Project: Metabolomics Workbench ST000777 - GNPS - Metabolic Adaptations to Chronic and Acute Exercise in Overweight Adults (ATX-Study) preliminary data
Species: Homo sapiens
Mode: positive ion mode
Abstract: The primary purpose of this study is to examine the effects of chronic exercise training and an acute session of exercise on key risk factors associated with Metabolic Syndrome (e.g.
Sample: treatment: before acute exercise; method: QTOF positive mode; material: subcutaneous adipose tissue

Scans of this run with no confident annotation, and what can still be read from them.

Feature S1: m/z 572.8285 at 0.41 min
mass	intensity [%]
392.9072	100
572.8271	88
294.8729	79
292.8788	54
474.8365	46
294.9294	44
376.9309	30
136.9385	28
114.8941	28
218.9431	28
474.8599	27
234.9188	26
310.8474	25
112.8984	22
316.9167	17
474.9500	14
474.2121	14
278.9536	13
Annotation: Likely inorganic or metal-containing ion.

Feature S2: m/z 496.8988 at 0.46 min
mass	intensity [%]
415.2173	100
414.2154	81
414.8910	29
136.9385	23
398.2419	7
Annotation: Likely inorganic or metal-containing ion. This scan alone may not settle the call.

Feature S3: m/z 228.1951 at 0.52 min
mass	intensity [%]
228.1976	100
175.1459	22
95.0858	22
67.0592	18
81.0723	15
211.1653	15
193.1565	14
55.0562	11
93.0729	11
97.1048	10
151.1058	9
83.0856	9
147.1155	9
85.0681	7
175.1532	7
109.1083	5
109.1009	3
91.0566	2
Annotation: By mass alone: 109.1009 C8H13+, 95.0858 C7H11+, 83.0856 C6H11+. No formula scored well. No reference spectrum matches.

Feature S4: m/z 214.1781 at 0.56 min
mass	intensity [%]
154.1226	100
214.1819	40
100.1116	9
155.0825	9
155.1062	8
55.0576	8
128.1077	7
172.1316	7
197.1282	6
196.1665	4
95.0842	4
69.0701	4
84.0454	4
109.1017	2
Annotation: Likely formula C12H23NO2 ([M+H]+, ion C12H24NO2+).
Peak assignments: 100.1116 = C6H14N+ | 128.1077 = C7H14NO+ | 154.1226 = C9H16NO+ | 155.1062 = C9H15O2+ | 214.1819 = C12H24NO2+ (precursor)

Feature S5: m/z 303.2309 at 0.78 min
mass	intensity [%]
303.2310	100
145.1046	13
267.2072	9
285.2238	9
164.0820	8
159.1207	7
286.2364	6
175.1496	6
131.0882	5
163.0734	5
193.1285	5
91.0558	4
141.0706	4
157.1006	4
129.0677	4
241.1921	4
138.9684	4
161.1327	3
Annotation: Ion formula C20H31O2+; adduct and structure open.

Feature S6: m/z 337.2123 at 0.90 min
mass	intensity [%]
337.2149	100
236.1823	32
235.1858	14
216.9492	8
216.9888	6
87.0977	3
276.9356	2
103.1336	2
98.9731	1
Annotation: Best ion formula, uncertain: C18H34KO3+. This ion alone may not settle the call.

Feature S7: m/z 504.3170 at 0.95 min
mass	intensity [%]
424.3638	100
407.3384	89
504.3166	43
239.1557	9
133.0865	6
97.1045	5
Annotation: Mass differences fit SO3 to 424.3638. By mass alone: 133.0865 C6H13O3+. No formula scored well. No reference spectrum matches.

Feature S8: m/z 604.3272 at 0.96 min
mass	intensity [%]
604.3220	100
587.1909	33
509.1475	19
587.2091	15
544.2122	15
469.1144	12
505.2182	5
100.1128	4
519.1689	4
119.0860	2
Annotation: By mass alone: 119.0860 C9H11+, 100.1128 C6H14N+. No formula scored well. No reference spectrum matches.

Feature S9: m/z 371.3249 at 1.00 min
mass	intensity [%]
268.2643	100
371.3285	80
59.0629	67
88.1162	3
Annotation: Best ion formula, uncertain: C21H43N2O3+.
Peak assignments: 268.2643 = C17H34NO+ | 371.3285 = C21H43N2O3+ (precursor)

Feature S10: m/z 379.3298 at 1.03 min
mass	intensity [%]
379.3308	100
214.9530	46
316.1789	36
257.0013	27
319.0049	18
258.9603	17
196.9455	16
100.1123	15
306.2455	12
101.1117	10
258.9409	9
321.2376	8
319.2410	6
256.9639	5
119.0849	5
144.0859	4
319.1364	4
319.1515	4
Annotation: By mass alone: 119.0849 C9H11+, 100.1123 C6H14N+. No formula scored well. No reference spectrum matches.

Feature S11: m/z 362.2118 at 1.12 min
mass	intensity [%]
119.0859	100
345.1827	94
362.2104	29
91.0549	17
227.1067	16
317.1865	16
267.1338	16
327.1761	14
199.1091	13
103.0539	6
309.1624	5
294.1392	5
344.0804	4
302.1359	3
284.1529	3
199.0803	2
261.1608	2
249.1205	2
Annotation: Mass differences fit H2O + NH3 to 327.1761. Ranked ion formulas (unconfirmed): C24H28NO2+, score 0.56; C16H32N3O4S+, score 0.11. If right, neutral C24H27NO2, [M+H]+. Assuming C24H28NO2+: main product ions: 345.1827 C24H25O2+, 327.1761 C24H23O+, 309.1624 C24H21+, 227.1067 C15H15O2+, 119.0859 C9H11+, 103.0539 C8H7+, 91.0549 C7H7+. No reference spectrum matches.

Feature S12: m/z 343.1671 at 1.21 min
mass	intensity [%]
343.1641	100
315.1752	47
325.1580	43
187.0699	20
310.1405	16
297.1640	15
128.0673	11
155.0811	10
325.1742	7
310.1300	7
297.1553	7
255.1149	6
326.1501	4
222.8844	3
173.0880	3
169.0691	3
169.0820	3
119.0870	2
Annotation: Mass differences fit H2O to 325.1580, CH2O2 to 297.1640. No formula scored well. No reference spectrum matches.

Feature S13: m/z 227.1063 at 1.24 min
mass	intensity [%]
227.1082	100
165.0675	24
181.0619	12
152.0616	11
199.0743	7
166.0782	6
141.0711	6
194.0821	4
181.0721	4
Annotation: Best ion formula, uncertain: C15H15O2+.

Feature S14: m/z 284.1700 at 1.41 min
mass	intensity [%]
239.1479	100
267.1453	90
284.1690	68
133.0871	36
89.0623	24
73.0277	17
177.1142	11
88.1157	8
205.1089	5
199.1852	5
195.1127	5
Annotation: Mass differences fit NH3 to 267.1453. By mass alone: 73.0277 C3H5O2+. No formula scored well. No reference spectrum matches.

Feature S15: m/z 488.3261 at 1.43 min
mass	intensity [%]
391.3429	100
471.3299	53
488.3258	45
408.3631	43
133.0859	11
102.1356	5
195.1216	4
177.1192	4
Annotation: Tentatively CCCCCCCCCCCCCCOCCOCCOCCOCCOS(=O)(=O)O or a related isomer (C22H46O8S, [M+NH4]+).
Peak assignments: 133.0859 = C6H13O3+ | 195.1216 = C8H19O5+ | 391.3429 = C22H47O5+ | 488.3258 = C22H50NO8S+ (precursor)

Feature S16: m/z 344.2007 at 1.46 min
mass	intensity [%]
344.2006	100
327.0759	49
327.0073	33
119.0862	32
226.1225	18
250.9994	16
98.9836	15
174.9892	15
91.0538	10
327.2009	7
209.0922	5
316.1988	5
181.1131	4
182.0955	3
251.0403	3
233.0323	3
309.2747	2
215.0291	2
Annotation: By mass alone: 119.0862 C9H11+, 91.0538 C7H7+. Possible markers: 91.0538 (benzyl or tropylium). No formula scored well. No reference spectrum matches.

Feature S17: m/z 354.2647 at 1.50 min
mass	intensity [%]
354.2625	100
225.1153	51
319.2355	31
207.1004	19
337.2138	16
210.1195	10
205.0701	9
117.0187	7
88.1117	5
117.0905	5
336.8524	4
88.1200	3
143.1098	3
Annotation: By mass alone: 117.0187 C4H5O4+, 88.1117 C5H14N+. No formula scored well. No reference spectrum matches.

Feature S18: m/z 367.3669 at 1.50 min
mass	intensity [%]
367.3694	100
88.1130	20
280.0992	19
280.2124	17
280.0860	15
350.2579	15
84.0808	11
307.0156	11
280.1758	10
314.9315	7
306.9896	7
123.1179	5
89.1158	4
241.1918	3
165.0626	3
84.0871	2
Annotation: By mass alone: 88.1130 C5H14N+, 84.0808 C5H10N+. Possible markers: 84.0808 (lysine or pipecolate immonium). No formula scored well. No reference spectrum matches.

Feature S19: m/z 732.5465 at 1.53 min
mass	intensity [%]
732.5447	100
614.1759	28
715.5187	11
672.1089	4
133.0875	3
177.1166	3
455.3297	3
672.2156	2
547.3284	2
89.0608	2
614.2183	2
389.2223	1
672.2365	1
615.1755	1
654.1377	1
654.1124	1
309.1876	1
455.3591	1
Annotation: Best ion formula, uncertain: C36H78NO13+. The call may need more than this one scan.

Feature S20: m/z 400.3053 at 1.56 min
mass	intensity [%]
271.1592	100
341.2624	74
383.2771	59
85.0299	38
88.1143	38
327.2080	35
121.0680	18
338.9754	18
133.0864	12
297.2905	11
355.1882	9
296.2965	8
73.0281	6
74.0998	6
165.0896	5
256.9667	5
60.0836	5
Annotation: Best ion formula, uncertain: C22H42NO5+. This scan alone may not settle the call.

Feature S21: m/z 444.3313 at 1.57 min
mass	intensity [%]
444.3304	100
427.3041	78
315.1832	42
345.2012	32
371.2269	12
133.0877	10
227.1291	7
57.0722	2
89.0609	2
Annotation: Best ion formula, uncertain: C24H46NO6+. The call may need more than this one scan.
Structure candidates for C24H42O6 [M+NH4]+, most likely first: 39% CC(C)(C)CC(C)(C)c1ccc(OCCOCCOCCOCCOCCO)cc1 | 61% something else
Peak assignments: 227.1291 = C12H19O4+ | 427.3041 = C24H43O6+ | 444.3304 = C24H46NO6+ (precursor)

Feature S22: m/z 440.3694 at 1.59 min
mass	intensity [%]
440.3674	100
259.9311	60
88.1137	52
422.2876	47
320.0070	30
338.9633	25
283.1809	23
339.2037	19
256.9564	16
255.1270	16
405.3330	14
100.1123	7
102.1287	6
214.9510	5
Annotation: Mass differences fit H2O + NH3 to 405.3330. By mass alone: 102.1287 C6H16N+, 100.1123 C6H14N+. No formula scored well. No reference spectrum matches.

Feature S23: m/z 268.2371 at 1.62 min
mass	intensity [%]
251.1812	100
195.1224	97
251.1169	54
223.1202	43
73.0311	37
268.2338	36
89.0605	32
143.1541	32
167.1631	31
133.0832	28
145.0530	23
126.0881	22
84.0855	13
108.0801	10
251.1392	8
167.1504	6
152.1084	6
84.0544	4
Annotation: By mass alone: 143.1541 C8H19N2+, 108.0801 C7H10N+. No formula scored well. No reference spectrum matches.

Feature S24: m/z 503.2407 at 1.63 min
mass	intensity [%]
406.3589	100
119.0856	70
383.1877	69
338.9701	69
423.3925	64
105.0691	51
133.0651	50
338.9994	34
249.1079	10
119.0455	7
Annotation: By mass alone: 119.0856 C9H11+, 105.0691 C8H9+. No formula scored well. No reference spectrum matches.

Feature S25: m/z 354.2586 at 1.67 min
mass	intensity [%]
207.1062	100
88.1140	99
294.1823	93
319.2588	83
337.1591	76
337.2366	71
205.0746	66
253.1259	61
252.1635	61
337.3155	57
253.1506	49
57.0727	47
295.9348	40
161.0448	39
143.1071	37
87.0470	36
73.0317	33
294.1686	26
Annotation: By mass alone: 143.1071 C8H15O2+. No formula scored well. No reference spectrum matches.
